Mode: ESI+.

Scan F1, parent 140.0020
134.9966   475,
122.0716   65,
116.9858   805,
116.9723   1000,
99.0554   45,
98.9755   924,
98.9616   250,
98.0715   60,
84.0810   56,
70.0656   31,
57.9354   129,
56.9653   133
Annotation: Likely inorganic or metal-containing ion. (p = 0.80). Retention 1.0 min.

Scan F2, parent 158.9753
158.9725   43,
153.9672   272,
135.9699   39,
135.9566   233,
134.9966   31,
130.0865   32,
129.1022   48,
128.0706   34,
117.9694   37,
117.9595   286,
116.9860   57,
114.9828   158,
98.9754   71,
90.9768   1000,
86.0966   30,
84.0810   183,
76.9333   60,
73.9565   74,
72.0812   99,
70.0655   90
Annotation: Likely inorganic or metal-containing ion. (p = 0.80). Retention 1.0 min.

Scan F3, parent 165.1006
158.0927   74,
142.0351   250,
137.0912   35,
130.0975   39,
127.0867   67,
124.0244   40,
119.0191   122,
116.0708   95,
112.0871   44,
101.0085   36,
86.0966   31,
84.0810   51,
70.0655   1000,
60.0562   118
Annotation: Fragments with one fitting formula: 127.0867 C6H11N2O+, 84.0810 C5H10N+, 70.0655 C4H8N+. Often a marker: 70.0655 (proline immonium); isomers are possible. Retention 1.0 min.

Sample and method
Source given for the study: 818|Bacteroides thetaiotaomicron
MS platform: Q Exactive
Method: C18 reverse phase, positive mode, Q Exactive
Treatment: Mayonnaise extract
Time: 72 h
Medium: PSB
Extract: C18 SPE, methanol-water (1:1)
Dataset: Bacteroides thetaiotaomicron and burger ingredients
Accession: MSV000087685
